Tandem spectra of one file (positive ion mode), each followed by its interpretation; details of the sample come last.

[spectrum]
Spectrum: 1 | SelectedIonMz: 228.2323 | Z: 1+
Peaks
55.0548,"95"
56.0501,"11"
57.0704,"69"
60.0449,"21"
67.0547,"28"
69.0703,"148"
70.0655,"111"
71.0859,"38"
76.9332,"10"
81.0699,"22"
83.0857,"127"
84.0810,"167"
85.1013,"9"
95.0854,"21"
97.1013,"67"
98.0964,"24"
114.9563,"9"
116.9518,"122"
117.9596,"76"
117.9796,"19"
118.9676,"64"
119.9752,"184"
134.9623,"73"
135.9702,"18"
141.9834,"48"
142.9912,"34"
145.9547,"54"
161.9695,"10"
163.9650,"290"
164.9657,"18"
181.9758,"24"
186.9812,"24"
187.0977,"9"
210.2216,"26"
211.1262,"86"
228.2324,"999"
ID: Tentative composition C14H30NO+. A better scan would help confirm this. tR 5.6 min.

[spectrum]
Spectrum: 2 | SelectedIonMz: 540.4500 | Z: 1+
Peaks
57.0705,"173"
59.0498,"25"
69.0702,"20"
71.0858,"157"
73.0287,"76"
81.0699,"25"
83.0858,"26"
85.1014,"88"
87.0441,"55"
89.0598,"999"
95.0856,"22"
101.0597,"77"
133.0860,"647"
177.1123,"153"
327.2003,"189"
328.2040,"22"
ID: Tentatively CCCCCCCCCCCCCCOCCOCCOCCOCCOCCOCCOCCO or a related isomer (C28H58O8, [M+NH4]+). Class: Organooxygen compounds. (p = 0.58). tR 5.7 min.
Chance of each structure for C28H58O8 [M+NH4]+: CCCCCCCCCCCCCCOCCOCCOCCOCCOCCOCCOCCO 0.58; something else 0.42
Annotated peaks: m/z 57.0705 C4H9+; m/z 71.0858 C5H11+; m/z 73.0287 C3H5O2+; m/z 85.1014 C6H13+; m/z 87.0441 C4H7O2+; m/z 101.0597 C5H9O2+; m/z 327.2003 C14H31O8+

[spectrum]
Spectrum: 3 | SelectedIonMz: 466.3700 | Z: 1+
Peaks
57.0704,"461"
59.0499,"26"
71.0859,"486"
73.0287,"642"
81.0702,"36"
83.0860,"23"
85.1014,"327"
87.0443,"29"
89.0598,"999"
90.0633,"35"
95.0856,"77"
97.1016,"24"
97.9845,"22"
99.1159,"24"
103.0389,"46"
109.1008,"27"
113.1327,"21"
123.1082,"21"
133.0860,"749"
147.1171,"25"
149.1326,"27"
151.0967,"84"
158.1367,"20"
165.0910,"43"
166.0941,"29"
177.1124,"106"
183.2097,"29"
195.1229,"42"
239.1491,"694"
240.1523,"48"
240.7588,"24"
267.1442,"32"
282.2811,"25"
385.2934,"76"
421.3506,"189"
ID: Tentative composition C24H52NO7+. A better scan would help confirm this. (p = 0.62). tR 5.7 min.
Annotated peaks: m/z 57.0704 C4H9+; m/z 71.0859 C5H11+; m/z 73.0287 C3H5O2+; m/z 85.1014 C6H13+; m/z 95.0856 C7H11+; m/z 103.0389 C4H7O3+; m/z 151.0967 C6H15O4+; m/z 165.0910 C10H13O2+; m/z 195.1229 C8H19O5+; m/z 239.1491 C10H23O6+; m/z 385.2934 C22H41O5+ loss of C2H11NO2; m/z 421.3506 C23H49O6+ loss of CH3NO

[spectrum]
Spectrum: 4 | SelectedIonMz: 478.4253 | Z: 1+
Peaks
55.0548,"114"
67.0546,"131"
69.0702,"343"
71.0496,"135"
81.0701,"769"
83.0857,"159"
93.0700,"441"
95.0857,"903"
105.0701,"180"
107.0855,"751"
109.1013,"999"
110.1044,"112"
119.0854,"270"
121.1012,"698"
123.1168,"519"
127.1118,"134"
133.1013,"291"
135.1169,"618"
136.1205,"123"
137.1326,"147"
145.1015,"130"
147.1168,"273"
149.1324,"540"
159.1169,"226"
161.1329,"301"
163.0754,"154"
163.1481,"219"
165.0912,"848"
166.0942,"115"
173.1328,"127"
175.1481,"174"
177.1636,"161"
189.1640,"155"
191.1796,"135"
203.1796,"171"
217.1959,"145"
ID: Tentatively Protopanaxadiol, CC(C)=CCCC(C)(O)C1CCC2(C)C1C(O)CC1C3(C)CCC(O)C(C)(C)C3CCC12C or a related isomer (C30H52O3, [M+NH4]+). (p = 0.59). tR 5.7 min.
Chance of each structure for C30H52O3 [M+NH4]+: Protopanaxadiol, CC(C)=CCCC(C)(O)C1CCC2(C)C1C(O)CC1C3(C)CCC(O)C(C)(C)C3CCC12C 0.22; Panaxadiol, CC1(C)CCCC(C)(C2CCC3(C)C2C(O)CC2C4(C)CCC(O)C(C)(C)C4CCC23C)O1 0.04; something else 0.74
Annotated peaks: m/z 55.0548 C4H7+; m/z 67.0546 C5H7+; m/z 69.0702 C5H9+; m/z 71.0496 C4H7O+; m/z 81.0701 C6H9+; m/z 83.0857 C6H11+; m/z 93.0700 C7H9+; m/z 95.0857 C7H11+; m/z 105.0701 C8H9+; m/z 107.0855 C8H11+; m/z 109.1013 C8H13+; m/z 119.0854 C9H11+; m/z 121.1012 C9H13+; m/z 123.1168 C9H15+; m/z 127.1118 C8H15O+; m/z 133.1013 C10H13+; m/z 135.1169 C10H15+; m/z 137.1326 C10H17+; m/z 145.1015 C11H13+; m/z 147.1168 C11H15+; m/z 149.1324 C11H17+; m/z 159.1169 C12H15+; m/z 161.1329 C12H17+; m/z 163.0754 C10H11O2+; m/z 163.1481 C12H19+; m/z 165.0912 C10H13O2+; m/z 173.1328 C13H17+; m/z 175.1481 C13H19+; m/z 177.1636 C13H21+; m/z 189.1640 C14H21+; m/z 191.1796 C14H23+; m/z 203.1796 C15H23+; m/z 217.1959 C16H25+

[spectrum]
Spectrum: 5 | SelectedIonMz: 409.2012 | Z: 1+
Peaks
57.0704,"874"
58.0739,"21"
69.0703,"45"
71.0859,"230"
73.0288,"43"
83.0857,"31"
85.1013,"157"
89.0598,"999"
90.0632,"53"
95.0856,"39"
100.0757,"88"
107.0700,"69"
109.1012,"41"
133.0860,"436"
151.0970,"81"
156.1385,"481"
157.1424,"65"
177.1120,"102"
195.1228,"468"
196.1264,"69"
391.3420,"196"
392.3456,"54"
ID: Tentative composition C25H29O5+. The call may need more than this one scan. (p = 0.55). tR 5.7 min.
Annotated peaks: m/z 57.0704 C4H9+; m/z 69.0703 C5H9+; m/z 71.0859 C5H11+; m/z 73.0288 C3H5O2+; m/z 85.1013 C6H13+; m/z 107.0700 C4H11O3+; m/z 109.1012 C8H13+; m/z 151.0970 C6H15O4+; m/z 195.1228 C8H19O5+

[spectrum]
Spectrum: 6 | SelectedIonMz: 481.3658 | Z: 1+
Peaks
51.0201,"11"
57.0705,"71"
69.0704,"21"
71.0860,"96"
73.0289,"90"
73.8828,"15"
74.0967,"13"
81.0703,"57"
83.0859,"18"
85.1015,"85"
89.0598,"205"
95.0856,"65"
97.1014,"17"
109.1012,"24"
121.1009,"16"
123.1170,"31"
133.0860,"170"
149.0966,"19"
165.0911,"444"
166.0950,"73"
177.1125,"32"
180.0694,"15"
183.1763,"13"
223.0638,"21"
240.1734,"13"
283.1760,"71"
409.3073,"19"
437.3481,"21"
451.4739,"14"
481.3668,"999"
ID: Tentative composition C30H50NaO3+. A better scan would help confirm this. (p = 0.76). tR 5.6 min.
Annotated peaks: m/z 57.0705 C4H9+; m/z 69.0704 C5H9+; m/z 71.0860 C5H11+; m/z 73.0289 C3H5O2+; m/z 81.0703 C6H9+; m/z 83.0859 C6H11+; m/z 85.1015 C6H13+; m/z 95.0856 C7H11+; m/z 109.1012 C8H13+; m/z 123.1170 C9H15+; m/z 149.0966 C10H13O+; m/z 165.0911 C10H13O2+; m/z 409.3073 C26H42NaO2+ loss of C4H8O; m/z 481.3668 precursor

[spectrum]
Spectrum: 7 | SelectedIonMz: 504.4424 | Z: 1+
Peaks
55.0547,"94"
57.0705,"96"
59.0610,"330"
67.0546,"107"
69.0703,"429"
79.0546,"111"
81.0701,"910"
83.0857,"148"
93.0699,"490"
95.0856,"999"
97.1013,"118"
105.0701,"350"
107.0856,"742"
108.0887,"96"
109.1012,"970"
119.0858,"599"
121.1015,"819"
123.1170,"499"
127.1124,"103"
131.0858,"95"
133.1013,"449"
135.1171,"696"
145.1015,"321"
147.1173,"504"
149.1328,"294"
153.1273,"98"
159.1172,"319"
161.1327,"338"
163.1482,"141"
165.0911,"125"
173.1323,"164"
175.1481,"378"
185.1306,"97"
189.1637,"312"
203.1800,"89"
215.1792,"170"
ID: Ion C32H58NO3+, likely [M+NH4]+ of C32H54O3; structure open. (p = 0.79). tR 5.6 min.
Annotated peaks: m/z 55.0547 C4H7+; m/z 57.0705 C4H9+; m/z 67.0546 C5H7+; m/z 69.0703 C5H9+; m/z 79.0546 C6H7+; m/z 81.0701 C6H9+; m/z 83.0857 C6H11+; m/z 93.0699 C7H9+; m/z 95.0856 C7H11+; m/z 97.1013 C7H13+; m/z 105.0701 C8H9+; m/z 107.0856 C8H11+; m/z 109.1012 C8H13+; m/z 119.0858 C9H11+; m/z 121.1015 C9H13+; m/z 123.1170 C9H15+; m/z 127.1124 C8H15O+; m/z 131.0858 C10H11+; m/z 133.1013 C10H13+; m/z 135.1171 C10H15+; m/z 145.1015 C11H13+; m/z 147.1173 C11H15+; m/z 149.1328 C11H17+; m/z 153.1273 C10H17O+; m/z 159.1172 C12H15+; m/z 161.1327 C12H17+; m/z 163.1482 C12H19+; m/z 165.0911 C10H13O2+; m/z 173.1323 C13H17+; m/z 175.1481 C13H19+; m/z 189.1637 C14H21+; m/z 203.1800 C15H23+; m/z 215.1792 C16H23+

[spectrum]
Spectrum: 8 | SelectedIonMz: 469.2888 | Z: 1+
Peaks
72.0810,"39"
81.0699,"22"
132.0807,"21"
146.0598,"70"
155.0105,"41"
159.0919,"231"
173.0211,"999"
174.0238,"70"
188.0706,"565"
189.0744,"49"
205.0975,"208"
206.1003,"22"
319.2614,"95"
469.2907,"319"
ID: Tentative composition C22H46O8P+. A better scan would help confirm this. (p = 0.54). tR 5.7 min.
Annotated peaks: m/z 155.0105 C3H8O5P+; m/z 173.0211 C3H10O6P+; m/z 205.0975 C9H18O3P+; m/z 319.2614 C21H35O2+; m/z 469.2907 precursor

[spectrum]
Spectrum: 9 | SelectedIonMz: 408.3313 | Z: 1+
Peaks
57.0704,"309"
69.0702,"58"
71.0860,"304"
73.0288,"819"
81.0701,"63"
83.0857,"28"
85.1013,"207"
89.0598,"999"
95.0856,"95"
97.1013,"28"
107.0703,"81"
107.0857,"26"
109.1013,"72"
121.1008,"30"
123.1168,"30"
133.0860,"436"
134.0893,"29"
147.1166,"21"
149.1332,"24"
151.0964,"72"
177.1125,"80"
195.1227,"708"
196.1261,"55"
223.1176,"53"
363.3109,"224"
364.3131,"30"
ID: Tentatively 2-[2-[2-(2-dodecoxyethoxy)ethoxy]ethoxy]ethyl formate, CCCCCCCCCCCCOCCOCCOCCOCCOC=O or a related isomer (C21H42O6, [M+NH4]+). Class: Carboxylic acids and derivatives. (p = 0.69). tR 5.6 min.
Chance of each structure for C21H42O6 [M+NH4]+: 2-[2-[2-(2-dodecoxyethoxy)ethoxy]ethoxy]ethyl formate, CCCCCCCCCCCCOCCOCCOCCOCCOC=O 0.69; something else 0.31
Annotated peaks: m/z 57.0704 C4H9+; m/z 69.0702 C5H9+; m/z 71.0860 C5H11+; m/z 73.0288 C3H5O2+; m/z 81.0701 C6H9+; m/z 85.1013 C6H13+; m/z 95.0856 C7H11+; m/z 107.0703 C4H11O3+; m/z 109.1013 C8H13+; m/z 151.0964 C6H15O4+; m/z 195.1227 C8H19O5+; m/z 223.1176 C9H19O6+; m/z 363.3109 C20H43O5+ loss of CH3NO

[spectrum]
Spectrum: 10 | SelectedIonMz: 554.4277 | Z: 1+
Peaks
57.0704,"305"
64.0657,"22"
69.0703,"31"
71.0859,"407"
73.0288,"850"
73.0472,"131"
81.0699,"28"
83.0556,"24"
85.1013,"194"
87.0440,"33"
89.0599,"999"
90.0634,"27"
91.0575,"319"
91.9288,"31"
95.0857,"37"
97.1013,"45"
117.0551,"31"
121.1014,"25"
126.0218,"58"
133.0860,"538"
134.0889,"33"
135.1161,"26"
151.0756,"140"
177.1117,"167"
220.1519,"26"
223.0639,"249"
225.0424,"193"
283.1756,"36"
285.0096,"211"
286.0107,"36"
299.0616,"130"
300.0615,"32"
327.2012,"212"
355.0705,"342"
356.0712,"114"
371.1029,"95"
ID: Ion C28H60NO9+, likely [M+NH4]+ of C28H56O9; structure open. A better scan would help confirm this. (p = 0.85). tR 5.7 min.
Chance of each structure for C28H56O9 [M+NH4]+: CCCCCCCCCCCCCC(=O)OCCOCCOCCOCCOCCOCCOCCO 0.21; something else 0.79
Annotated peaks: m/z 57.0704 C4H9+; m/z 71.0859 C5H11+; m/z 73.0288 C3H5O2+; m/z 85.1013 C6H13+; m/z 89.0599 C4H9O2+; m/z 97.1013 C7H13+; m/z 133.0860 C6H13O3+; m/z 151.0756 C9H11O2+; m/z 177.1117 C8H17O4+; m/z 327.2012 C14H31O8+

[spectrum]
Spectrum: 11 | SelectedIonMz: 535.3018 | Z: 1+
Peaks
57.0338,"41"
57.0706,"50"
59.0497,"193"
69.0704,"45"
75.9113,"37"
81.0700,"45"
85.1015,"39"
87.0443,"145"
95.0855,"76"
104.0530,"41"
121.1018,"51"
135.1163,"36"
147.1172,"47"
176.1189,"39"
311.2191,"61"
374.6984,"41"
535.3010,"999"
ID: Low-mass fragments fit 147.1172 C11H15+, 135.1163 C10H15+, 121.1018 C9H13+, 95.0855 C7H11+, 87.0443 C4H7O2+, 85.1015 C6H13+, 81.0700 C6H9+, 69.0704 C5H9+, 59.0497 C3H7O+, 57.0706 C4H9+, 57.0338 C3H5O+. Ranked ion formulas (unconfirmed): C28H43N2O8+ 0.16; C31H44NaO6+ 0.11. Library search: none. tR 5.6 min.

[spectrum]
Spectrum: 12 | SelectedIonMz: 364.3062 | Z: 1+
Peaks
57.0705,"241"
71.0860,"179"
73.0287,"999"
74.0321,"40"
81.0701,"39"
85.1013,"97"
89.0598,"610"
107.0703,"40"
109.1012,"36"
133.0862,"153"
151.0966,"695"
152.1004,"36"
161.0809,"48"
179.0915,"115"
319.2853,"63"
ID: [M+NH4]+ of C19H38O5; probably 2-[2-(2-dodecoxyethoxy)ethoxy]ethyl formate, CCCCCCCCCCCCOCCOCCOCCOC=O or a near isomer. Class: Carboxylic acids and derivatives. (p = 0.72). tR 5.7 min.
Chance of each structure for C19H38O5 [M+NH4]+: 2-[2-(2-dodecoxyethoxy)ethoxy]ethyl formate, CCCCCCCCCCCCOCCOCCOCCOC=O 0.72; something else 0.28
Annotated peaks: m/z 57.0705 C4H9+; m/z 71.0860 C5H11+; m/z 73.0287 C3H5O2+; m/z 85.1013 C6H13+; m/z 151.0966 C6H15O4+; m/z 161.0809 C7H13O4+; m/z 179.0915 C7H15O5+; m/z 319.2853 C18H39O4+ loss of CH3NO

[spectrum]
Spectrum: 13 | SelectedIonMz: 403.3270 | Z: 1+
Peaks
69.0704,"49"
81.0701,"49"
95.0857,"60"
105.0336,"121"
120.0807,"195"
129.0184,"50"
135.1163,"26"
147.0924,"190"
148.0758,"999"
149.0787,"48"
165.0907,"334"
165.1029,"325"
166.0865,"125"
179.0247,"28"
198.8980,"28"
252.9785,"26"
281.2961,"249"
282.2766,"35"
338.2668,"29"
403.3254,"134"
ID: Low-mass fragments fit 120.0807 C8H10N+, 95.0857 C7H11+. Often a marker: 120.0807 (phenylalanine immonium); isomers are possible. No formula scored well. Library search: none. tR 5.7 min.

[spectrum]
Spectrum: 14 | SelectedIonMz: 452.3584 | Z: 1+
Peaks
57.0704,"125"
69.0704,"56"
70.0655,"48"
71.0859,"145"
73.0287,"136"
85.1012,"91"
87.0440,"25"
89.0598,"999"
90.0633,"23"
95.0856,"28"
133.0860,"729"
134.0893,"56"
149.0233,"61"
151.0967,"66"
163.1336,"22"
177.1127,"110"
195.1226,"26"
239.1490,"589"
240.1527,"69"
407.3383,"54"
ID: Ion C23H50NO7+, likely [M+NH4]+ of C23H46O7; structure open. Class: Carboxylic acids and derivatives. (p = 0.85). tR 5.7 min.
Chance of each structure for C23H46O7 [M+NH4]+: CCCCCCCCCCCCOCCOCCOCCOCCOCCOC=O (in silico) 0.09; C=CCCCCCCCCCOCCOCCOCCOCCOCCOCCO 0.07; something else 0.84
Annotated peaks: m/z 57.0704 C4H9+; m/z 69.0704 C5H9+; m/z 71.0859 C5H11+; m/z 73.0287 C3H5O2+; m/z 85.1012 C6H13+; m/z 89.0598 C4H9O2+; m/z 133.0860 C6H13O3+; m/z 151.0967 C6H15O4+; m/z 177.1127 C8H17O4+; m/z 239.1490 C10H23O6+; m/z 407.3383 C22H47O6+ loss of CH3NO

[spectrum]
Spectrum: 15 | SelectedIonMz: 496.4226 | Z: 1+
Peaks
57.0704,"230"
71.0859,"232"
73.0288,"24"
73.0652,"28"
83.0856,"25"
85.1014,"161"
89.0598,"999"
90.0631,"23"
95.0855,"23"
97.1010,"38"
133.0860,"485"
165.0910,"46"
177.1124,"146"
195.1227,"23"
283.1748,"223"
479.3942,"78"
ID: Tentatively 3,6,9,12,15,18-Hexaoxadotriacontan-1-ol, CCCCCCCCCCCCCCOCCOCCOCCOCCOCCOCCO or a related isomer (C26H54O7, [M+NH4]+). Class: Organooxygen compounds. (p = 0.58). tR 5.7 min.
Chance of each structure for C26H54O7 [M+NH4]+: 3,6,9,12,15,18-Hexaoxadotriacontan-1-ol, CCCCCCCCCCCCCCOCCOCCOCCOCCOCCOCCO 0.58; something else 0.42
Annotated peaks: m/z 57.0704 C4H9+; m/z 71.0859 C5H11+; m/z 85.1014 C6H13+; m/z 165.0910 C10H13O2+; m/z 283.1748 C12H27O7+; m/z 479.3942 C26H55O7+ loss of NH3

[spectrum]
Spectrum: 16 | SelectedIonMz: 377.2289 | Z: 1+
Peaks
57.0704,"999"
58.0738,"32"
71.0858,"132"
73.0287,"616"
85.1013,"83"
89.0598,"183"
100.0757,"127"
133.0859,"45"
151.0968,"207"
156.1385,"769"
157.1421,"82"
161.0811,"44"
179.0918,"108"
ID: Low-mass fragments fit 89.0598 C4H9O2+, 85.1013 C6H13+, 73.0287 C3H5O2+, 71.0858 C5H11+, 57.0704 C4H9+. Often a marker: 89.0598 (polyethylene glycol unit); isomers are possible. Ranked ion formulas (unconfirmed): C17H33N2O7+ 0.31. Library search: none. tR 5.7 min.

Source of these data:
Species: Mus musculus
Acquired on: Q Exactive
Preparation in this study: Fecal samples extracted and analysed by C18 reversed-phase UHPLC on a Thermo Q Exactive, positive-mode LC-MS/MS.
This injection: medium: high-fat diet; latitude and longitude as deposited: 42.06 N, 87.67 W; time: before sleep disruption; method: C18 RP UHPLC, Q Exactive, positive mode; treatment: sleep disruption; material: feces; strain: C57BL/6N
Data set: ONR MouseStudy
Keywords: Sleep Disruption
Repository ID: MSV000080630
